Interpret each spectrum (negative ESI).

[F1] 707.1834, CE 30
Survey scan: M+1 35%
173.044   79.5, 353.087   100.0 "C16H17O9-"
-> Composition C32H35O18-; not identified further. Retention 2.2 min.

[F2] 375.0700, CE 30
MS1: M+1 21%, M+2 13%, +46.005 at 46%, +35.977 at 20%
134.038   18.8, 135.045   18.4 "C8H7O2-", 177.019   100.0 "C9H5O4-", 201.017   10.0 "C9H6NaO4-"
-> Tentatively Cryptochlorogenic acid, O=C(C=Cc1ccc(O)c(O)c1)OC1C(O)CC(O)(C(=O)O)CC1O (C16H18O9, [M+Na-2H]-). Likely class: Organooxygen compounds. Another ion of the same compound would help confirm this. Retention 2.2 min.

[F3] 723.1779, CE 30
173.045   45.7 "C7H9O5-", 353.087   100.0 "C16H17O9-"
-> Ion C32H35O19-, likely [M+HCOO]- of C31H34O17; structure open. Retention 2.2 min.

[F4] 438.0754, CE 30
134.867   29.2, 162.028   100.0 "C5H5N3NaO2-", 180.037   69.3 "C8H8N2OS-•"
-> Best ion formula, uncertain: C19H17N3NaO6S-. Another ion of the same compound would help confirm this. Retention 2.3 min.

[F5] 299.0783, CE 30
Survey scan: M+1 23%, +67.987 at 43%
126.906   91.6, 137.024   100.0 "C7H5O3-"
-> Ion C13H15O8-, likely [M-H]- of C13H16O8; structure open. This scan alone may not settle the call. Retention 2.3 min.
Possible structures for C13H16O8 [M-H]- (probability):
  glucosyl salicylate, O=C(OC1OC(CO)C(O)C(O)C1O)c1ccccc1O, p=0.10
  O=C(O)c1cccc(OC2OC(CO)C(O)C(O)C2O)c1, p=0.03
  1-(4-Hydroxybenzoyl)glucose, O=C(OC1OC(CO)C(O)C(O)C1O)c1ccc(O)cc1, p=0.03
  none of these, p=0.84

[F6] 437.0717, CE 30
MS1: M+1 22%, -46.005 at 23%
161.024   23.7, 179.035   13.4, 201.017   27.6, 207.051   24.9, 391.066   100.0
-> Composition C17H18NaO12-; not identified further. Another ion of the same compound would help confirm this. Retention 2.3 min.

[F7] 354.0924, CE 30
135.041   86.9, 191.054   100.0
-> Composition C16H17O9-; not identified further. The selected precursor is its M+1 isotope peak. Retention 2.4 min.

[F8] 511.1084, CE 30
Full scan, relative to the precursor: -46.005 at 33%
299.019   100.0, 300.029   31.0, 331.047   87.1 "C16H11O8-"
-> Best ion formula, uncertain: C22H23O14-. Another ion of the same compound would help confirm this. Retention 2.4 min.

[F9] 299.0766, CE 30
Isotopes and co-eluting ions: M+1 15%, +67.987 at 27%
126.906   39.4, 137.024   100.0 "C7H5O3-"
-> Ion C13H15O8-, likely [M-H]- of C13H16O8; structure open. This scan alone may not settle the call. Retention 2.5 min.
Possible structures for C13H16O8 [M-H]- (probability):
  glucosyl salicylate, O=C(OC1OC(CO)C(O)C(O)C1O)c1ccccc1O, p=0.10
  O=C(O)c1cccc(OC2OC(CO)C(O)C(O)C2O)c1, p=0.03
  1-(4-Hydroxybenzoyl)glucose, O=C(OC1OC(CO)C(O)C(O)C1O)c1ccc(O)cc1, p=0.03
  none of these, p=0.84

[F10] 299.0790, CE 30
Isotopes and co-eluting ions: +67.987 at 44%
126.904   82.3, 137.025   100.0 "C7H5O3-"
-> Ion C13H15O8-, likely [M-H]- of C13H16O8; structure open. This scan alone may not settle the call. Retention 2.5 min.

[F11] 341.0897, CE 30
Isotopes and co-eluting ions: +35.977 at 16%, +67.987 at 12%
135.045   100.0 "C8H7O2-", 141.555   18.6, 161.025   49.2 "C9H5O3-"
-> Ion C15H17O9-, likely [M-H]- of C15H18O9; structure open. Retention 2.6 min.
Possible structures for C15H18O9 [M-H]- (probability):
  Caffeic acid hexoside, O=C(C=Cc1ccc(O)c(O)c1)OC1OC(CO)C(O)C(O)C1O, p=0.11
  O=CC(OC(=O)C=Cc1ccc(O)c(O)c1)C(O)C(O)C(O)CO, p=0.04
  none of these, p=0.85

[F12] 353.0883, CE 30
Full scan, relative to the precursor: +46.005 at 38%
135.045   100.0 "C8H7O2-", 173.045   50.5 "C7H9O5-", 191.055   44.6 "C7H11O6-"
-> Chlorogenic Acid, O=C(C=Cc1ccc(O)c(O)c1)OC1CC(O)(C(=O)O)CC(O)C1O or a close isomer (C16H18O9, [M-H]-). Retention 2.6 min.
Possible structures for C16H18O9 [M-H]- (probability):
  Chlorogenic Acid, O=C(C=Cc1ccc(O)c(O)c1)OC1CC(O)(C(=O)O)CC(O)C1O, p=0.46
  Cryptochlorogenic acid, O=C(C=Cc1ccc(O)c(O)c1)OC1C(O)CC(O)(C(=O)O)CC1O, p=0.12
  none of these, p=0.42

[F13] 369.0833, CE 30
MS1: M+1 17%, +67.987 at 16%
127.041   11.0 "C6H7O3-", 135.045   10.2 "C8H7O2-", 207.051   100.0 "C7H11O7-"
-> Ion C16H17O10-, likely [M-H]- of C16H18O10; structure open. Retention 2.6 min.
Possible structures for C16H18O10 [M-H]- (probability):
  O=C(C=Cc1ccc(O)c(O)c1)OC1CC(O)(C(=O)O)C(O)C(O)C1O, p=0.13
  O=C(C=Cc1ccc(O)c(O)c1)OC1C(O)C(O)CC(O)(C(=O)O)C1O (in silico), p=0.06
  none of these, p=0.81

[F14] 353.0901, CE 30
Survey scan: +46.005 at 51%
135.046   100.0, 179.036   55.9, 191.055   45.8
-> Composition C16H17O9-; not identified further. This scan alone may not settle the call. Retention 2.7 min.

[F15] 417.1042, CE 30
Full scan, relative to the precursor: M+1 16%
108.020   15.7, 152.011   100.0 "C7H4O4-•", 417.103   32.8 "C17H21O12- (precursor)"
-> Tentatively O=C(O)c1cc(OC2OCC(O)C(O)C2OC2OCC(O)(CO)C2O)ccc1O or a related isomer (C17H22O12, [M-H]-). Likely class: Organooxygen compounds. Retention 2.7 min.
Possible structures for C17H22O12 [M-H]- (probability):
  O=C(O)c1cc(OC2OCC(O)C(O)C2OC2OCC(O)(CO)C2O)ccc1O, p=0.30
  none of these, p=0.70

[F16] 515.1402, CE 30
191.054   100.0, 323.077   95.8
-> Best ion formula, uncertain: C22H27O14-. Retention 2.7 min.

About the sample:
Organism or sample type: Ipomoea batatas
Mass spectrometer: Shimadzu LCMS-9030
Preparation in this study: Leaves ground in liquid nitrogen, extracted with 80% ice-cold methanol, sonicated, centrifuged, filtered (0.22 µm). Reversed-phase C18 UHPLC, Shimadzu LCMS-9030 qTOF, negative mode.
Sample: material: leaves; method: reversed-phase C18, negative mode, Shimadzu LCMS-9030 qTOF; strain: Atacama; extract: 80% methanol; number: 2
Data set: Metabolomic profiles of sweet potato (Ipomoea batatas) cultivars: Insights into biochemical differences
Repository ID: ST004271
